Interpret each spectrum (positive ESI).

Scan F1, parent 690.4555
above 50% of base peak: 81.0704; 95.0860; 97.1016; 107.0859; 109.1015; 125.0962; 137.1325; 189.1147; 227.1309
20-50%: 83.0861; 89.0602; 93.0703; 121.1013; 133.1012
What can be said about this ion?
Low-mass fragments fit 137.1325 C10H17+, 109.1015 C8H13+, 107.0859 C8H11+, 97.1016 C7H13+, 95.0860 C7H11+, 93.0703 C7H9+, 89.0602 C4H9O2+, 83.0861 C6H11+, 81.0704 C6H9+. Possible markers: 89.0602 (polyethylene glycol unit). Tentative formulas, best first: C39H64NO9+ 0.48. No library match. RT = 5.4 min

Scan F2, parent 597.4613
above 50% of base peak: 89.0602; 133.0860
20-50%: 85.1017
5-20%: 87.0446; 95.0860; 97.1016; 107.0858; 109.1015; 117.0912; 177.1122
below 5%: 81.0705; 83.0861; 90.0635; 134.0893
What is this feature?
Low-mass fragments fit 117.0912 C6H13O2+, 109.1015 C8H13+, 107.0858 C8H11+, 97.1016 C7H13+, 95.0860 C7H11+, 89.0602 C4H9O2+, 87.0446 C4H7O2+, 85.1017 C6H13+. Possible markers: 89.0602 (polyethylene glycol unit). No formula scored well. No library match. RT = 5.5 min

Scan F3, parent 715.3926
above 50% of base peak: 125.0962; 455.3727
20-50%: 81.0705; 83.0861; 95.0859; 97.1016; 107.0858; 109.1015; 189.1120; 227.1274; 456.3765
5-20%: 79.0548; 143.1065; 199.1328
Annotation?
Low-mass fragments fit 109.1015 C8H13+, 107.0858 C8H11+, 97.1016 C7H13+, 95.0859 C7H11+, 83.0861 C6H11+, 81.0705 C6H9+, 79.0548 C6H7+. Tentative formulas, best first: C36H59O14+ 0.12. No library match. RT = 5.4 min

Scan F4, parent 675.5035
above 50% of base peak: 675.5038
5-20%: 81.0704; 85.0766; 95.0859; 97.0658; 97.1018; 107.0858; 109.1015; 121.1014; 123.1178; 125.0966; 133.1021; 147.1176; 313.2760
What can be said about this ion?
C35H72NaO10+; most likely C35H72O10 as [M+Na]+. No structure assigned. Likely class: Organooxygen compounds. This ion alone may not settle the call. (p = 0.80). RT = 5.9 min.
Peak formulas, by exact mass: m/z 81.0704 C6H9+; m/z 95.0859 C7H11+; m/z 97.0658 C6H9O+; m/z 97.1018 C7H13+; m/z 107.0858 C8H11+; m/z 109.1015 C8H13+; m/z 123.1178 C9H15+; m/z 147.1176 C11H15+; m/z 675.5038 precursor

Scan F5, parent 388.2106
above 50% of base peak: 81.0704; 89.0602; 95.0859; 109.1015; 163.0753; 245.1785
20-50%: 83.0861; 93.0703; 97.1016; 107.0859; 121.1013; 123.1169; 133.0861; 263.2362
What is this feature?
Ion formula probably C22H30NO5+. (p = 0.53). RT = 5.4 min.
Peak formulas, by exact mass: m/z 81.0704 C6H9+; m/z 83.0861 C6H11+; m/z 93.0703 C7H9+; m/z 95.0859 C7H11+; m/z 97.1016 C7H13+; m/z 107.0859 C8H11+; m/z 109.1015 C8H13+; m/z 123.1169 C9H15+; m/z 163.0753 C10H11O2+; m/z 245.1785 C16H23NO+•

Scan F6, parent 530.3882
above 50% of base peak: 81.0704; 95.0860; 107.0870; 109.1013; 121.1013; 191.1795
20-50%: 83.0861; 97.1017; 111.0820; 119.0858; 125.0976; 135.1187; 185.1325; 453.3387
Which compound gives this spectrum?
Low-mass fragments fit 119.0858 C9H11+, 109.1013 C8H13+, 97.1017 C7H13+, 95.0860 C7H11+, 83.0861 C6H11+, 81.0704 C6H9+. No formula scored well. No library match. RT = 5.8 min

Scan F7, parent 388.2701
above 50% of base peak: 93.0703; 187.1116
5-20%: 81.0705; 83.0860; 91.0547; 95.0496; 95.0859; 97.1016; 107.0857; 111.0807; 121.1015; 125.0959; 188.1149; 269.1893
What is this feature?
Ion formula probably C20H38NO6+. A better scan would help confirm this. (p = 0.68). RT = 4.9 min.
Peak formulas, by exact mass: m/z 81.0705 C6H9+; m/z 83.0860 C6H11+; m/z 91.0547 C7H7+; m/z 93.0703 C7H9+; m/z 95.0496 C6H7O+; m/z 95.0859 C7H11+; m/z 97.1016 C7H13+; m/z 107.0857 C8H11+; m/z 111.0807 C7H11O+; m/z 187.1116 C13H15O+; m/z 269.1893 C19H25O+ (loss of CH13NO5)

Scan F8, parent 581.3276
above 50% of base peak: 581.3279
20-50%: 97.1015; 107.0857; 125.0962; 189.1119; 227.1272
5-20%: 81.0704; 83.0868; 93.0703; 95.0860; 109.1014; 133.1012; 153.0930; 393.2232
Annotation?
Ion formula probably C29H50NaO10+. This ion alone may not settle the call. (p = 0.69). RT = 5.0 min.
Peak formulas, by exact mass: m/z 81.0704 C6H9+; m/z 93.0703 C7H9+; m/z 95.0860 C7H11+; m/z 97.1015 C7H13+; m/z 107.0857 C8H11+; m/z 109.1014 C8H13+; m/z 189.1119 C9H17O4+; m/z 227.1272 C12H19O4+; m/z 393.2232 C20H34NaO6+ (loss of C9H16O4); m/z 581.3279 precursor

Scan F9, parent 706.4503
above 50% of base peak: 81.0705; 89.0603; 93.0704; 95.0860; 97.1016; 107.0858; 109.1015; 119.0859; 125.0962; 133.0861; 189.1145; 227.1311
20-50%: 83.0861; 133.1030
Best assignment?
Low-mass fragments fit 119.0859 C9H11+, 109.1015 C8H13+, 107.0858 C8H11+, 97.1016 C7H13+, 95.0860 C7H11+, 93.0704 C7H9+, 89.0603 C4H9O2+, 83.0861 C6H11+, 81.0705 C6H9+. Possible markers: 89.0603 (polyethylene glycol unit). No formula scored well. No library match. RT = 5.2 min

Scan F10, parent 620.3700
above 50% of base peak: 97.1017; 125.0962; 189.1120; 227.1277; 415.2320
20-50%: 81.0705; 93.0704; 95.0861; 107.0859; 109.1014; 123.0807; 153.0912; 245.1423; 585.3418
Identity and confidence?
Low-mass fragments fit 109.1014 C8H13+, 107.0859 C8H11+, 97.1017 C7H13+, 95.0861 C7H11+, 93.0704 C7H9+, 81.0705 C6H9+. No formula scored well. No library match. RT = 4.7 min

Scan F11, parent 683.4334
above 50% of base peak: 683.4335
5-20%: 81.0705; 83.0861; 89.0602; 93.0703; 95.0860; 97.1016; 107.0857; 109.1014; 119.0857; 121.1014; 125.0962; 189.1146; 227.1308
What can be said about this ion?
[M+Na]+ of C35H64O11; a weak lead is CCCCCCCCCc1ccc(OCCOCCOCCOCCOCCOCCOCCOCCOCCOCCO)cc1 or something close to it. This ion alone may not settle the call. (p = 0.51). RT = 5.4 min.
Peak formulas, by exact mass: m/z 81.0705 C6H9+; m/z 83.0861 C6H11+; m/z 89.0602 C4H9O2+; m/z 93.0703 C7H9+; m/z 95.0860 C7H11+; m/z 97.1016 C7H13+; m/z 107.0857 C8H11+; m/z 109.1014 C8H13+; m/z 119.0857 C9H11+; m/z 683.4335 precursor

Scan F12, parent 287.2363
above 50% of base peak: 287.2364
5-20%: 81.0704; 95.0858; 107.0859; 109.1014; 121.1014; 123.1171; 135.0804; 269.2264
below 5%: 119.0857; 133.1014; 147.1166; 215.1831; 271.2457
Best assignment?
Composition C20H31O+; not identified further. RT = 5.8 min

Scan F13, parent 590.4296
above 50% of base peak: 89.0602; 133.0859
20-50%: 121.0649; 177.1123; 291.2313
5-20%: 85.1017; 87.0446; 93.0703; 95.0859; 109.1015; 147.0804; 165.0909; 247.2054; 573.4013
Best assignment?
[M+NH4]+ of C31H56O9; a weak lead is CCCCCCCCCc1ccc(OCCOCCOCCOCCOCCOCCOCCOCCO)cc1 or something close to it. Likely class: Phenol ethers. (p = 0.52). RT = 5.5 min.
Chance of each structure for C31H56O9 [M+NH4]+: CCCCCCCCCc1ccc(OCCOCCOCCOCCOCCOCCOCCOCCO)cc1 (0.30); CCCCCCC(C)(C)c1ccc(OCCOCCOCCOCCOCCOCCOCCOCCO)cc1 (0.20); not listed (0.50)
Peak formulas, by exact mass: m/z 85.1017 C6H13+; m/z 87.0446 C4H7O2+; m/z 93.0703 C7H9+; m/z 95.0859 C7H11+; m/z 109.1015 C8H13+; m/z 121.0649 C8H9O+; m/z 147.0804 C10H11O+; m/z 165.0909 C10H13O2+; m/z 247.2054 C17H27O+; m/z 291.2313 C19H31O2+; m/z 573.4013 C31H57O9+ (loss of NH3)

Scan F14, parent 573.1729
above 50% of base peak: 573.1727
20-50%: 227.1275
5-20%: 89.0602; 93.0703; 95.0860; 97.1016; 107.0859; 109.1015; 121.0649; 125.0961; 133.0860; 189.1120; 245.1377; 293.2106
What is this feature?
C30H30NaO10+; most likely C30H30O10 as [M+Na]+. No structure assigned. This ion alone may not settle the call. (p = 0.80). RT = 5.3 min.
Peak formulas, by exact mass: m/z 89.0602 C4H9O2+; m/z 93.0703 C7H9+; m/z 95.0860 C7H11+; m/z 97.1016 C7H13+; m/z 107.0859 C8H11+; m/z 109.1015 C8H13+; m/z 121.0649 C8H9O+; m/z 189.1120 C9H17O4+; m/z 227.1275 C12H19O4+; m/z 245.1377 C12H21O5+; m/z 573.1727 precursor

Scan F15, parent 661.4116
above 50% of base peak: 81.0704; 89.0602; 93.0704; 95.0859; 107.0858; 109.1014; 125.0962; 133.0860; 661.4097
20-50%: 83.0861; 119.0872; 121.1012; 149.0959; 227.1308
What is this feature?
Low-mass fragments fit 109.1014 C8H13+, 107.0858 C8H11+, 95.0859 C7H11+, 93.0704 C7H9+, 89.0602 C4H9O2+, 83.0861 C6H11+, 81.0704 C6H9+. Possible markers: 89.0602 (polyethylene glycol unit). No formula scored well. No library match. RT = 5.2 min

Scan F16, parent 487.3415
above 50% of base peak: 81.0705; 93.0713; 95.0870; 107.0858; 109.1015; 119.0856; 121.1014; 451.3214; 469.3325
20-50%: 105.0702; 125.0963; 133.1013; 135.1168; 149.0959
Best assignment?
Ion formula probably C30H47O5+. A better scan would help confirm this. (p = 0.81). RT = 4.9 min.
Peak formulas, by exact mass: m/z 81.0705 C6H9+; m/z 105.0702 C8H9+; m/z 107.0858 C8H11+; m/z 109.1015 C8H13+; m/z 119.0856 C9H11+; m/z 135.1168 C10H15+; m/z 451.3214 C30H43O3+ (loss of 2 H2O); m/z 469.3325 C30H45O4+ (loss of H2O)

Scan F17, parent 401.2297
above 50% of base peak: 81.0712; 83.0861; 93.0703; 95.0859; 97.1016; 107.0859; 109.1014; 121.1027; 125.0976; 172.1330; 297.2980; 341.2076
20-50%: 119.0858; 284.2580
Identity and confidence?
Low-mass fragments fit 119.0858 C9H11+, 109.1014 C8H13+, 107.0859 C8H11+, 97.1016 C7H13+, 95.0859 C7H11+, 93.0703 C7H9+, 83.0861 C6H11+. No formula scored well. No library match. RT = 5.1 min

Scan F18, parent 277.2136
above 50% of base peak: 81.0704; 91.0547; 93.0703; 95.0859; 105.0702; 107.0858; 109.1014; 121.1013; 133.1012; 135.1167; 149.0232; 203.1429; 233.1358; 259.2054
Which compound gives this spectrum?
Low-mass fragments fit 109.1014 C8H13+, 95.0859 C7H11+, 81.0704 C6H9+. No formula scored well. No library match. RT = 4.8 min

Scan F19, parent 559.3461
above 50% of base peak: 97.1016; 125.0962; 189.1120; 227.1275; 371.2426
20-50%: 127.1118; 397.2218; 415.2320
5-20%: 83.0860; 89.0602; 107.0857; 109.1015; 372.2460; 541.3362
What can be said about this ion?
Ion formula probably C29H51O10+. RT = 5.4 min.
Peak formulas, by exact mass: m/z 83.0860 C6H11+; m/z 89.0602 C4H9O2+; m/z 97.1016 C7H13+; m/z 107.0857 C8H11+; m/z 109.1015 C8H13+; m/z 127.1118 C8H15O+; m/z 189.1120 C9H17O4+; m/z 227.1275 C12H19O4+; m/z 371.2426 C20H35O6+ (loss of C9H16O4); m/z 397.2218 C21H33O7+ (loss of C8H18O3); m/z 415.2320 C21H35O8+ (loss of C8H16O2); m/z 541.3362 C29H49O9+ (loss of H2O)

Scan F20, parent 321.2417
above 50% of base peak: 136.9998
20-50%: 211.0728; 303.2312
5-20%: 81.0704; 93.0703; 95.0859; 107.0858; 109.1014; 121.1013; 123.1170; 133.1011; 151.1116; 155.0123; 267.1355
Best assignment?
C20H33O3+; most likely C20H32O3 as [M+H]+. No structure assigned. Much of the strong signal is not assigned to this ion. RT = 5.2 min

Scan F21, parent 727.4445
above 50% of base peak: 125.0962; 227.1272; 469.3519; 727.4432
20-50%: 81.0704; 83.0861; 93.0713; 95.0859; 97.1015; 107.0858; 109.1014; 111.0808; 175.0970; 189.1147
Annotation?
Low-mass fragments fit 111.0808 C7H11O+, 109.1014 C8H13+, 107.0858 C8H11+, 97.1015 C7H13+, 95.0859 C7H11+, 83.0861 C6H11+, 81.0704 C6H9+. No formula scored well. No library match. RT = 5.4 min

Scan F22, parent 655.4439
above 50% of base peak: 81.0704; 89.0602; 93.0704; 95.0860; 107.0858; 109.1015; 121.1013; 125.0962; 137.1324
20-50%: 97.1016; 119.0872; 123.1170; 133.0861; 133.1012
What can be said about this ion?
Low-mass fragments fit 137.1324 C10H17+, 123.1170 C9H15+, 109.1015 C8H13+, 107.0858 C8H11+, 97.1016 C7H13+, 95.0860 C7H11+, 93.0704 C7H9+, 89.0602 C4H9O2+, 81.0704 C6H9+. Possible markers: 89.0602 (polyethylene glycol unit). Tentative formulas, best first: C35H64N2O7P+ 0.27. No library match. RT = 5.6 min

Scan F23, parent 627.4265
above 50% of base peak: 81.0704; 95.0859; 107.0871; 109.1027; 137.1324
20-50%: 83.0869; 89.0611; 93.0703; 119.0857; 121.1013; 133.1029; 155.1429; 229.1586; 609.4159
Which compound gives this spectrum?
Ion formula probably C38H59O7+. (p = 0.85). RT = 5.5 min.
Peak formulas, by exact mass: m/z 81.0704 C6H9+; m/z 93.0703 C7H9+; m/z 95.0859 C7H11+; m/z 119.0857 C9H11+; m/z 137.1324 C10H17+; m/z 155.1429 C10H19O+; m/z 229.1586 C16H21O+; m/z 609.4159 C38H57O6+ (loss of H2O)

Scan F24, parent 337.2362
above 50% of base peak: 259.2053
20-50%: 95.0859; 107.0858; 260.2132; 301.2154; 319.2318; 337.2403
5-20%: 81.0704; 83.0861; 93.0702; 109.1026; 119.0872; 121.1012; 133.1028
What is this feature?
C20H33O4+; most likely C20H32O4 as [M+H]+. No structure assigned. (p = 0.90). RT = 4.8 min.
Peak formulas, by exact mass: m/z 81.0704 C6H9+; m/z 83.0861 C6H11+; m/z 93.0702 C7H9+; m/z 95.0859 C7H11+; m/z 107.0858 C8H11+; m/z 259.2053 C18H27O+ (loss of C2H6O3); m/z 260.2132 C18H28O+•; m/z 301.2154 C20H29O2+ (loss of 2 H2O); m/z 337.2403 precursor

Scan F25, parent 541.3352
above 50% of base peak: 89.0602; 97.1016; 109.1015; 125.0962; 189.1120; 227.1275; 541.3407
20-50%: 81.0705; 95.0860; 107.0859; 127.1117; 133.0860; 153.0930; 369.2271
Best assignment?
Low-mass fragments fit 127.1117 C8H15O+, 109.1015 C8H13+, 107.0859 C8H11+, 97.1016 C7H13+, 95.0860 C7H11+, 89.0602 C4H9O2+, 81.0705 C6H9+. Possible markers: 89.0602 (polyethylene glycol unit). Tentative formulas, best first: C29H49O9+ 0.44. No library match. RT = 5.4 min

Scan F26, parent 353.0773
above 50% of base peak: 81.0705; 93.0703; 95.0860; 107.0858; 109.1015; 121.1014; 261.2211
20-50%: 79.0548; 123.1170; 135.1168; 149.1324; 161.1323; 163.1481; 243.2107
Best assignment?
Low-mass fragments fit 161.1323 C12H17+, 149.1324 C11H17+, 135.1168 C10H15+, 123.1170 C9H15+, 109.1015 C8H13+, 107.0858 C8H11+, 95.0860 C7H11+, 93.0703 C7H9+, 81.0705 C6H9+, 79.0548 C6H7+. No formula scored well. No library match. RT = 5.0 min

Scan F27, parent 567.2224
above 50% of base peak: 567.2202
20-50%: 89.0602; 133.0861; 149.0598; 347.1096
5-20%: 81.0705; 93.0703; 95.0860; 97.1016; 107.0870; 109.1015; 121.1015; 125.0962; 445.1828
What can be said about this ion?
Low-mass fragments fit 109.1015 C8H13+, 97.1016 C7H13+, 95.0860 C7H11+, 93.0703 C7H9+, 89.0602 C4H9O2+, 81.0705 C6H9+. Possible markers: 89.0602 (polyethylene glycol unit). No formula scored well. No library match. RT = 5.4 min

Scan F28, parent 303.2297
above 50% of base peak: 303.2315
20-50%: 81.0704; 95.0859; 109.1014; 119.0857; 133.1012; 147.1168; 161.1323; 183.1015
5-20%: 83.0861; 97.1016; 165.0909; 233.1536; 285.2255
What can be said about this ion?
Low-mass fragments fit 109.1014 C8H13+, 97.1016 C7H13+, 95.0859 C7H11+, 83.0861 C6H11+, 81.0704 C6H9+. No formula scored well. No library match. RT = 5.0 min

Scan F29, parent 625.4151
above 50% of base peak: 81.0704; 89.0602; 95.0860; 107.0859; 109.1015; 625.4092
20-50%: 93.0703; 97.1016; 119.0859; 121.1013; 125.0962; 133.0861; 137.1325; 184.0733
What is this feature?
Tentative formulas, best first: C31H61O12+ 0.68. If right, neutral C31H60O12, [M+H]+. Assuming C31H61O12+: assigned ions: 137.1325 C10H17+, 119.0859 C9H11+, 109.1015 C8H13+, 107.0859 C8H11+, 97.1016 C7H13+, 95.0860 C7H11+, 93.0703 C7H9+, 89.0602 C4H9O2+, 81.0704 C6H9+. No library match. RT = 5.4 min

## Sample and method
Listed for the study as a whole: Homo sapiens, environmental samples
MS platform: Orbitrap (Q-Exactive)
Study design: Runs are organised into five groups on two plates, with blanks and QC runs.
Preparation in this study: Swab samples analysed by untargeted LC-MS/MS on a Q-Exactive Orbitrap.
Sample metadata: material: swab
